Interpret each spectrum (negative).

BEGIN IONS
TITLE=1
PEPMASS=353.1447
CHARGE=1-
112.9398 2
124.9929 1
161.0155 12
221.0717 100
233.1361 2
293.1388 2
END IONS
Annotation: Tentative composition C14H25O10-. Another ion of the same compound would help confirm this. Some main peaks are unassigned, so the spectrum may be mixed. RT = 28.1 min Energy setting: 35.

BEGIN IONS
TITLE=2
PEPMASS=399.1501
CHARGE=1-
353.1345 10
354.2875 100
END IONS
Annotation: Tentative composition C15H27O12-. A better scan would help confirm this. Some main peaks are unassigned, so the spectrum may be mixed. RT = 28.1 min Energy setting: 35.

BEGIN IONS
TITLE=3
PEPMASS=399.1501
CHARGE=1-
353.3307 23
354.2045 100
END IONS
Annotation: Tentative composition C15H27O12-. A better scan would help confirm this. Some main peaks are unassigned, so the spectrum may be mixed. RT = 28.2 min Energy setting: 35.

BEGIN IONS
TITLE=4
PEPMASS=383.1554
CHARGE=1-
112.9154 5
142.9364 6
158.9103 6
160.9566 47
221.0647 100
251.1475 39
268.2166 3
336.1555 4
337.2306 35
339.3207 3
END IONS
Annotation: Tentative composition C15H27O11-. Another ion of the same compound would help confirm this. Some main peaks are unassigned, so the spectrum may be mixed. RT = 27.0 min Energy setting: 35.

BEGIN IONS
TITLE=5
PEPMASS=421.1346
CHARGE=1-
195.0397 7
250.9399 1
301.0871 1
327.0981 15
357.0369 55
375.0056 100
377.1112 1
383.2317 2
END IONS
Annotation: Tentative composition C17H25O12-. A better scan would help confirm this. Some main peaks are unassigned, so the spectrum may be mixed. RT = 26.9 min Energy setting: 35.

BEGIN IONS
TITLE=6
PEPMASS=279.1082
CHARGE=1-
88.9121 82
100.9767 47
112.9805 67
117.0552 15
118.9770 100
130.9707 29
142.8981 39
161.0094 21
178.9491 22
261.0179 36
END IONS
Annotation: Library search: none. No formula scored well. Precursor loses C6H10O5 to 117.0552. RT = 26.9 min Energy setting: 35.

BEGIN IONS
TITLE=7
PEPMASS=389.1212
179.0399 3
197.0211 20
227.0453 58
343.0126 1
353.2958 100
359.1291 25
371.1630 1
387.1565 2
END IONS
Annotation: Tentative composition C14H26ClO10-. Another ion of the same compound would help confirm this. Some main peaks are unassigned, so the spectrum may be mixed. RT = 28.0 min Energy setting: 35.

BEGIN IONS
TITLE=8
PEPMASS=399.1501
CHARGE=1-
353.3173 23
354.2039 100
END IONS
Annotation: Tentative composition C15H27O12-. A better scan would help confirm this. Some main peaks are unassigned, so the spectrum may be mixed. RT = 28.1 min Energy setting: 35.

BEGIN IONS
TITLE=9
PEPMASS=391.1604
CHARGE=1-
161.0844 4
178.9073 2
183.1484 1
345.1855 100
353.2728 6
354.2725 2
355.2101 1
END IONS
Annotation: Tentative composition C17H27O10-. Another ion of the same compound would help confirm this. Some main peaks are unassigned, so the spectrum may be mixed. RT = 28.3 min Energy setting: 35.

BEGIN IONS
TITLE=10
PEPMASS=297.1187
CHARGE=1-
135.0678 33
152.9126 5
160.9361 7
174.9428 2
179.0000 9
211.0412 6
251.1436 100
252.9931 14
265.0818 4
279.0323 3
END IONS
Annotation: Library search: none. Tentative formulas, best first: C16H17N4S- 0.12. RT = 27.1 min Energy setting: 35.

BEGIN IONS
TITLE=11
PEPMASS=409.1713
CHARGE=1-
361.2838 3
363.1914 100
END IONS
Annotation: Tentative composition C17H29O11-. A better scan would help confirm this. Some main peaks are unassigned, so the spectrum may be mixed. RT = 29.2 min Energy setting: 35.

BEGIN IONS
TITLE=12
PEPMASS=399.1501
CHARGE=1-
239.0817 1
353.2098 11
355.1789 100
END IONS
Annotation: Tentative composition C15H27O12-. Another ion of the same compound would help confirm this. Some main peaks are unassigned, so the spectrum may be mixed. RT = 27.7 min Energy setting: 35.

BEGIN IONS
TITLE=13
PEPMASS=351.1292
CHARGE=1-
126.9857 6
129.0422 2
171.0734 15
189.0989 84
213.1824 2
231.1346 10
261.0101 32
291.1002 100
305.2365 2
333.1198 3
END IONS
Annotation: Tentative composition C14H23O10-. A better scan would help confirm this. Some main peaks are unassigned, so the spectrum may be mixed. RT = 29.4 min Energy setting: 35.

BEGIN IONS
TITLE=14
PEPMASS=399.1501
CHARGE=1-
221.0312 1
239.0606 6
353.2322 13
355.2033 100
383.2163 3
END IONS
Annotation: Tentative composition C15H27O12-. A better scan would help confirm this. Some main peaks are unassigned, so the spectrum may be mixed. RT = 27.6 min Energy setting: 35.

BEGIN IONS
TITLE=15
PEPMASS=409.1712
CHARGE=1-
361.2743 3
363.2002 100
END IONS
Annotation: Tentative composition C17H29O11-. A better scan would help confirm this. Some main peaks are unassigned, so the spectrum may be mixed. RT = 29.3 min Energy setting: 35.

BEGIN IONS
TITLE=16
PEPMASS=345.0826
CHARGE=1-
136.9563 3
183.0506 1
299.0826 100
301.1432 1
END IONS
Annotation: Tentative composition C14H17O10-. Some main peaks are unassigned, so the spectrum may be mixed. RT = 29.0 min Energy setting: 35.

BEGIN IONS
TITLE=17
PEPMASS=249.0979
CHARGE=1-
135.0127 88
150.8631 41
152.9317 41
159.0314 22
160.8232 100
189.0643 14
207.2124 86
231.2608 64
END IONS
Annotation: Tentative composition C10H17O7-. Another ion of the same compound would help confirm this. Some main peaks are unassigned, so the spectrum may be mixed. RT = 29.1 min Energy setting: 35.

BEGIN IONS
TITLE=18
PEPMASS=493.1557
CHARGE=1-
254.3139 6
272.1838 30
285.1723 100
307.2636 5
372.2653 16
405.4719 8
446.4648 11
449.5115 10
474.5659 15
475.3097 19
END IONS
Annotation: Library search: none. No formula scored well. RT = 27.3 min Energy setting: 35.

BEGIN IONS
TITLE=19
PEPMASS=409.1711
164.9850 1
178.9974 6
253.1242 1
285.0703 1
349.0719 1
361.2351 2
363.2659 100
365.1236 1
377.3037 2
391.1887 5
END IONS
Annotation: Ion formula C17H29O11-; adduct and structure open. A better scan would help confirm this. Some main peaks are unassigned, so the spectrum may be mixed. RT = 28.0 min Energy setting: 35.

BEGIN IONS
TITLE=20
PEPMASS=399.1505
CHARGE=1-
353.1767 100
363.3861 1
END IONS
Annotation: Ion formula C15H27O12-; adduct and structure open. A better scan would help confirm this. Some main peaks are unassigned, so the spectrum may be mixed. RT = 29.4 min Energy setting: 35.

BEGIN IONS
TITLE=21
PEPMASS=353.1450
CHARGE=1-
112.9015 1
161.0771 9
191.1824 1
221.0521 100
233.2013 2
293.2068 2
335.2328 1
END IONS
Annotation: Ion formula C14H25O10-; adduct and structure open. A better scan would help confirm this. RT = 29.3 min Energy setting: 35.

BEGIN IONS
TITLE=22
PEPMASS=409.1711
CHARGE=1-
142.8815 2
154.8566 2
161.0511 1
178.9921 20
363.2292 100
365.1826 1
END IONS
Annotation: Ion formula C17H29O11-; adduct and structure open. A better scan would help confirm this. Some main peaks are unassigned, so the spectrum may be mixed. RT = 27.0 min Energy setting: 35.

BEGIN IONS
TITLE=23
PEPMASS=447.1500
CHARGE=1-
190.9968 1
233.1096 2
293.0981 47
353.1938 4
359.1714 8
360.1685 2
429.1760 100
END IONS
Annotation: Tentative composition C19H27O12-. Another ion of the same compound would help confirm this. Some main peaks are unassigned, so the spectrum may be mixed. RT = 27.3 min Energy setting: 35.

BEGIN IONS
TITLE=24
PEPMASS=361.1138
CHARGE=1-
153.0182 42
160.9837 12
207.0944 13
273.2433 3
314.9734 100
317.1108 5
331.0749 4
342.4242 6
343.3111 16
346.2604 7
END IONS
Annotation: Tentative composition C15H21O10-. A better scan would help confirm this. Some main peaks are unassigned, so the spectrum may be mixed. RT = 29.0 min Energy setting: 35.

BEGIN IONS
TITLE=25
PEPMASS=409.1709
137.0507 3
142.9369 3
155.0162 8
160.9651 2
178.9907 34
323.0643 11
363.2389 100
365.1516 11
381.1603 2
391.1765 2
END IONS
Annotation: Ion formula C17H29O11-; adduct and structure open. A better scan would help confirm this. Some main peaks are unassigned, so the spectrum may be mixed. RT = 27.4 min Energy setting: 35.

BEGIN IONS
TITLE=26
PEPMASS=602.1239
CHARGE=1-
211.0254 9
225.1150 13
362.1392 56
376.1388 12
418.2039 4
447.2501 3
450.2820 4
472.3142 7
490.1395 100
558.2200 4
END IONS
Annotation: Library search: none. Tentative formulas, best first: C19H29N3O17P- 0.81. Top candidate: [M-H]- of C19H30N3O17P. RT = 27.1 min Energy setting: 35.

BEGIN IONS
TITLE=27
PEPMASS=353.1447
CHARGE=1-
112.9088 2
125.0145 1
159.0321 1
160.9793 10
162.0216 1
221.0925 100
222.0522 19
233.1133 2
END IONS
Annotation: Tentative composition C14H25O10-. A better scan would help confirm this. Some main peaks are unassigned, so the spectrum may be mixed. RT = 27.7 min Energy setting: 35.

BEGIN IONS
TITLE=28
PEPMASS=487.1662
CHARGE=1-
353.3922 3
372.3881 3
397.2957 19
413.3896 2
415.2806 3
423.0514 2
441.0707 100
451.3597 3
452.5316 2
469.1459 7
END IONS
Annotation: Tentative composition C18H31O15-. A better scan would help confirm this. Some main peaks are unassigned, so the spectrum may be mixed. RT = 27.6 min Energy setting: 35.

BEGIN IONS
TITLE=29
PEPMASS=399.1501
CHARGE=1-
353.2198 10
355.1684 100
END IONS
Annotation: Tentative composition C15H27O12-. A better scan would help confirm this. Some main peaks are unassigned, so the spectrum may be mixed. RT = 28.2 min Energy setting: 35.

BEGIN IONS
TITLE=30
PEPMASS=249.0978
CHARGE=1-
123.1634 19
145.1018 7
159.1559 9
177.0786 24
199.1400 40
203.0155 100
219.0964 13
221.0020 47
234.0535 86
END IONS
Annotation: Tentative composition C10H17O7-. Another ion of the same compound would help confirm this. Some main peaks are unassigned, so the spectrum may be mixed. RT = 28.5 min Energy setting: 35.

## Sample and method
Listed for the study as a whole: Petroselinum crispum, blank sample
Acquired on: LTQ-FT (Thermo Fisher Scientific)
Sample: organism: Petroselinum crispum; tissue: shoot; treatment: cultivation shelf grown, 34S labeled; cultivar: Paramount
Title: LC-MS analysis of parsley
Accession: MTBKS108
